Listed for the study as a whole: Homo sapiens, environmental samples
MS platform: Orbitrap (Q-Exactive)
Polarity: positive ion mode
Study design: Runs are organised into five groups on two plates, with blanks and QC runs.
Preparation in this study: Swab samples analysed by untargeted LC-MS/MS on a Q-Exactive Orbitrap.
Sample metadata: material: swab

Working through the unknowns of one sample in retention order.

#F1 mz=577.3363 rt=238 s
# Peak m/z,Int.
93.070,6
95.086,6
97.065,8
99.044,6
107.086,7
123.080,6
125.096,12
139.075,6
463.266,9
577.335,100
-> Low-mass fragments fit 107.086 C8H11+, 99.044 C5H7O2+, 97.065 C6H9O+, 95.086 C7H11+, 93.070 C7H9+.

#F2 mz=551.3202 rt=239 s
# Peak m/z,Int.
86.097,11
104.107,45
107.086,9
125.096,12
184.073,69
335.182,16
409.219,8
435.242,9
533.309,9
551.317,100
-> Precursor loses H2O to 533.309. Low-mass fragments fit 107.086 C8H11+, 104.107 C5H14NO+, 86.097 C5H12N+. Possible markers: 104.107 (choline).

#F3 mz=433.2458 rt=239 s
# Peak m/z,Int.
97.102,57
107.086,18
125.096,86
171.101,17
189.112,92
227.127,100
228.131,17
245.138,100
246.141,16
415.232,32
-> Low-mass fragments fit 171.101 C9H15O3+, 107.086 C8H11+, 97.102 C7H13+.

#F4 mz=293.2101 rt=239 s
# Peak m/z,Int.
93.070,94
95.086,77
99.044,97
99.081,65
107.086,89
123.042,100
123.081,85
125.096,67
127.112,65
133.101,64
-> Ion formula C18H29O3+; adduct and structure open.
Peak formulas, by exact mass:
  127.112 = C8H15O+
  107.086 = C8H11+
  99.081 = C6H11O+
  99.044 = C5H7O2+
  95.086 = C7H11+
  93.070 = C7H9+

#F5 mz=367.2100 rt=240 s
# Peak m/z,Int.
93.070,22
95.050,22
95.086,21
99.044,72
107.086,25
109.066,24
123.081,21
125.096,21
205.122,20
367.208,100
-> Low-mass fragments fit 107.086 C8H11+, 99.044 C5H7O2+, 95.086 C7H11+, 95.050 C6H7O+, 93.070 C7H9+.

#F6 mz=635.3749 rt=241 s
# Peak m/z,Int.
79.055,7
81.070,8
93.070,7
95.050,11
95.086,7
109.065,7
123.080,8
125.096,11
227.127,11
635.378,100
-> Tentative composition C35H55O10+. A better scan would help confirm this.
Peak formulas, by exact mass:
  635.378 = precursor
  227.127 = C12H19O4+
  109.065 = C7H9O+
  95.086 = C7H11+
  95.050 = C6H7O+
  93.070 = C7H9+
  81.070 = C6H9+
  79.055 = C6H7+

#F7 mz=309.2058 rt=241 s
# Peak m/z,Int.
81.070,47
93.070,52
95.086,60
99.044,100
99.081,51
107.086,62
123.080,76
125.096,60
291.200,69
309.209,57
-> Low-mass fragments fit 107.086 C8H11+, 99.081 C6H11O+, 99.044 C5H7O2+, 95.086 C7H11+, 93.070 C7H9+, 81.070 C6H9+.

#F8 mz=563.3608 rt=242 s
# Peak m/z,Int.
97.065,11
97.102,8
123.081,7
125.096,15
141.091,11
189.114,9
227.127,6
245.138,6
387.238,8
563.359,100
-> Low-mass fragments fit 141.091 C8H13O2+, 97.102 C7H13+, 97.065 C6H9O+.

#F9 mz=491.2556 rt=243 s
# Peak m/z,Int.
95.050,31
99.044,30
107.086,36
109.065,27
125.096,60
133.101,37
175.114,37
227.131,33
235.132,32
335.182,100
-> Low-mass fragments fit 109.065 C7H9O+, 107.086 C8H11+, 99.044 C5H7O2+, 95.050 C6H7O+.

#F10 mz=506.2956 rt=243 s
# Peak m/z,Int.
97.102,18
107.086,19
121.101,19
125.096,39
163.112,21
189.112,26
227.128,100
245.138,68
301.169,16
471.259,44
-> Tentative composition C24H44NO10+.
Peak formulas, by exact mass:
  471.259 = C24H39O9+ (loss of H2O + NH3)
  245.138 = C12H21O5+
  227.128 = C12H19O4+
  189.112 = C9H17O4+
  163.112 = C11H15O+
  107.086 = C8H11+
  97.102 = C7H13+

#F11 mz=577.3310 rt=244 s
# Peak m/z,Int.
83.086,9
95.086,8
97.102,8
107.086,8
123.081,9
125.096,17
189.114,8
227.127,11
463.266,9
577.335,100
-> Low-mass fragments fit 107.086 C8H11+, 97.102 C7H13+, 95.086 C7H11+, 83.086 C6H11+.

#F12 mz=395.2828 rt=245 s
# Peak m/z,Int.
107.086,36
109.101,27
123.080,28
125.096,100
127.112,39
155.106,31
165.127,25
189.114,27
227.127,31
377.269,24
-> Low-mass fragments fit 165.127 C11H17O+, 155.106 C9H15O2+, 127.112 C8H15O+, 109.101 C8H13+, 107.086 C8H11+.

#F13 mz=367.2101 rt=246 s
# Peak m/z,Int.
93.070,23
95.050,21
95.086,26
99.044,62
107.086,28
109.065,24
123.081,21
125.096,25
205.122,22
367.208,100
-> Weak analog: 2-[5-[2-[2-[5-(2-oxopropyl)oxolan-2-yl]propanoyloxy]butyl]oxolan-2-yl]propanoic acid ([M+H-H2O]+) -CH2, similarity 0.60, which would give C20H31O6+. Candidate ion formulas, none certain: C20H31O6+ 0.89. Assuming C20H31O6+: assigned ions: 205.122 C13H17O2+, 109.065 C7H9O+, 107.086 C8H11+, 99.044 C5H7O2+, 95.086 C7H11+, 95.050 C6H7O+, 93.070 C7H9+.

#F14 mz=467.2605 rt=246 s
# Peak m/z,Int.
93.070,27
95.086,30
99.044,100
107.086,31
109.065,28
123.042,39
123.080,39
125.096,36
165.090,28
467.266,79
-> Candidate ion formulas, none certain: C23H40NaO8+ 0.09. Low-mass fragments fit 109.065 C7H9O+, 107.086 C8H11+, 99.044 C5H7O2+, 95.086 C7H11+, 93.070 C7H9+.

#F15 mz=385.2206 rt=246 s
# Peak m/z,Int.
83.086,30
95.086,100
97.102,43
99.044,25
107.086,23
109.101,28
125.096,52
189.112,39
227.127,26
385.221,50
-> Tentative composition C20H33O7+. Another ion of the same compound would help confirm this.
Peak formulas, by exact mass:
  385.221 = precursor
  227.127 = C12H19O4+
  189.112 = C9H17O4+
  109.101 = C8H13+
  107.086 = C8H11+
  99.044 = C5H7O2+
  97.102 = C7H13+
  95.086 = C7H11+
  83.086 = C6H11+

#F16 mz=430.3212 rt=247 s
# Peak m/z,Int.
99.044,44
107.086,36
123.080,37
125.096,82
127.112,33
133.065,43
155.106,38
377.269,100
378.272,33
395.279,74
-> Low-mass fragments fit 155.106 C9H15O2+, 127.112 C8H15O+, 107.086 C8H11+, 99.044 C5H7O2+.

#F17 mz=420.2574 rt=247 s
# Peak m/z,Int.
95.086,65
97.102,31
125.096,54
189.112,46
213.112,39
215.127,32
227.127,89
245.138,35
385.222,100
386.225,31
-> Tentative composition C20H38NO8+.
Peak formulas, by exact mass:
  385.222 = C20H33O7+ (loss of H2O + NH3)
  245.138 = C12H21O5+
  227.127 = C12H19O4+
  215.127 = C11H19O4+
  213.112 = C11H17O4+
  189.112 = C9H17O4+
  97.102 = C7H13+
  95.086 = C7H11+

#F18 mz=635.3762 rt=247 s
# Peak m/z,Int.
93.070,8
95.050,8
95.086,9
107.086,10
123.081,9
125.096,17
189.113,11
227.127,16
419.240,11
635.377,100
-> Tentative composition C35H55O10+. A better scan would help confirm this.
Peak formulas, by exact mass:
  635.377 = precursor
  227.127 = C12H19O4+
  107.086 = C8H11+
  95.086 = C7H11+
  95.050 = C6H7O+
  93.070 = C7H9+

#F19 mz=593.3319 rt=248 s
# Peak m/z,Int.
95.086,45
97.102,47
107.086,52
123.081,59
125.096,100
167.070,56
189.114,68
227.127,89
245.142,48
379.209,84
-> Low-mass fragments fit 107.086 C8H11+, 97.102 C7H13+, 95.086 C7H11+.

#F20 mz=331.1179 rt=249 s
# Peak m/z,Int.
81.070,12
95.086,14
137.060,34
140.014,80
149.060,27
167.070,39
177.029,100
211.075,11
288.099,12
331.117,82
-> Tentative composition C18H19O6+. A better scan would help confirm this.

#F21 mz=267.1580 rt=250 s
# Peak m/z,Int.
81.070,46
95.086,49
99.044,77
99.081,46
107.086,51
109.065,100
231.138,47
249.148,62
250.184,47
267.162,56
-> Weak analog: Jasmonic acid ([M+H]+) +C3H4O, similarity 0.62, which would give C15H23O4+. Candidate ion formulas, none certain: C15H23O4+ 0.89. Assuming C15H23O4+: assigned ions: 249.148 C15H21O3+, 231.138 C15H19O2+, 109.065 C7H9O+, 107.086 C8H11+, 99.081 C6H11O+, 99.044 C5H7O2+, 95.086 C7H11+, 81.070 C6H9+. Precursor loses H2O to 249.148, 2 H2O to 231.138.

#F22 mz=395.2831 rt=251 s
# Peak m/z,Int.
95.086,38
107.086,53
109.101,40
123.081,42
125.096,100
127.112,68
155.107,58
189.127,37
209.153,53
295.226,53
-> Low-mass fragments fit 155.107 C9H15O2+, 127.112 C8H15O+, 109.101 C8H13+, 107.086 C8H11+, 95.086 C7H11+.

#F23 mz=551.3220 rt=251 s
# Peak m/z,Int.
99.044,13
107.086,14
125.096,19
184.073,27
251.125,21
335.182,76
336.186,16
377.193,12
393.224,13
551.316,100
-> Candidate ion formulas, none certain: C31H43N4O5+ 0.14. Low-mass fragments fit 107.086 C8H11+, 99.044 C5H7O2+.

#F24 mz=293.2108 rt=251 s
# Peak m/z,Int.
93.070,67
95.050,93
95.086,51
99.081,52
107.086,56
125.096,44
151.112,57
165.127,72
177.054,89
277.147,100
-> Low-mass fragments fit 165.127 C11H17O+, 151.112 C10H15O+, 107.086 C8H11+, 99.081 C6H11O+, 95.086 C7H11+, 95.050 C6H7O+, 93.070 C7H9+.

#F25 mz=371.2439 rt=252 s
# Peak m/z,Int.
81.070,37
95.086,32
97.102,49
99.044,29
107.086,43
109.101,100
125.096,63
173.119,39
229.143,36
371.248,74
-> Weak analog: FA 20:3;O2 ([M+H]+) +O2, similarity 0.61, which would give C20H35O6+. Candidate ion formulas, none certain: C20H35O6+ 0.70. The first would be C20H34O6 as [M+H]+. Assuming C20H35O6+: main product ions: 229.143 C12H21O4+, 109.101 C8H13+, 107.086 C8H11+, 99.044 C5H7O2+, 97.102 C7H13+, 95.086 C7H11+, 81.070 C6H9+.

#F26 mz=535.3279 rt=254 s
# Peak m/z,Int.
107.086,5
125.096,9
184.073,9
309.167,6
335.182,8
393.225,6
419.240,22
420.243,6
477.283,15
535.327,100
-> Low-mass fragments fit 107.086 C8H11+.

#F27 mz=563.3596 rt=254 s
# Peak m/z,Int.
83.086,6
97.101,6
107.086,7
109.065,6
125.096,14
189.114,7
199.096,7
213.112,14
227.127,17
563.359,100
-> Low-mass fragments fit 109.065 C7H9O+, 107.086 C8H11+, 97.101 C7H13+, 83.086 C6H11+.

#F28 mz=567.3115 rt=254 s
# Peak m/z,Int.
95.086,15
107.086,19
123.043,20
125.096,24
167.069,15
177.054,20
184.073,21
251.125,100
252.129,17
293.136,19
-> Tentative composition C28H48NaO10+. The call may need more than this one scan.
Peak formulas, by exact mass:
  293.136 = C14H22NaO5+
  251.125 = C12H20NaO4+
  184.073 = C9H12O4+•
  177.054 = C10H9O3+
  123.043 = C7H7O2+
  107.086 = C8H11+
  95.086 = C7H11+

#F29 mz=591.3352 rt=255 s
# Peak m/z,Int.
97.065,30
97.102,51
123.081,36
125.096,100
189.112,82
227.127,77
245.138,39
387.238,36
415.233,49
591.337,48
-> Candidate ion formulas, none certain: C29H51O12+ 0.32. Low-mass fragments fit 97.102 C7H13+, 97.065 C6H9O+.

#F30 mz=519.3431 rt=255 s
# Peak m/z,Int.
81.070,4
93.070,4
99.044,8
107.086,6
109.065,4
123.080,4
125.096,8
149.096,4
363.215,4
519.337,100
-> Candidate ion formulas, none certain: C29H47N2O6+ 0.17. Low-mass fragments fit 109.065 C7H9O+, 107.086 C8H11+, 99.044 C5H7O2+, 93.070 C7H9+, 81.070 C6H9+.

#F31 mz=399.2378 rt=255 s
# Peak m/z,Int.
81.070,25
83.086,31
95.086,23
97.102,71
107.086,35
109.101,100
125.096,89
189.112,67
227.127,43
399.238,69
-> Likely formula C21H34O7 ([M+H]+, ion C21H35O7+).
Peak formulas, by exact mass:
  399.238 = precursor
  227.127 = C12H19O4+
  189.112 = C9H17O4+
  109.101 = C8H13+
  107.086 = C8H11+
  97.102 = C7H13+
  95.086 = C7H11+
  83.086 = C6H11+
  81.070 = C6H9+

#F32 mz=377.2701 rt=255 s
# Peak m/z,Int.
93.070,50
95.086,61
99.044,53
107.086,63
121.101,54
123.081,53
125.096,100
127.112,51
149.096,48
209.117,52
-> Tentative composition C23H37O4+. A better scan would help confirm this.
Peak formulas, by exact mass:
  209.117 = C12H17O3+
  127.112 = C8H15O+
  107.086 = C8H11+
  99.044 = C5H7O2+
  95.086 = C7H11+
  93.070 = C7H9+

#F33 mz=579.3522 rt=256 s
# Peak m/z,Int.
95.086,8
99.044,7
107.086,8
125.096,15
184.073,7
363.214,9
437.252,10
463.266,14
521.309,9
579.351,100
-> Low-mass fragments fit 107.086 C8H11+, 99.044 C5H7O2+, 95.086 C7H11+.

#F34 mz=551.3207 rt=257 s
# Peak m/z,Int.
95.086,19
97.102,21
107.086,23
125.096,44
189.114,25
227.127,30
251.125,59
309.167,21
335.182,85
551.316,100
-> Low-mass fragments fit 107.086 C8H11+, 97.102 C7H13+, 95.086 C7H11+.
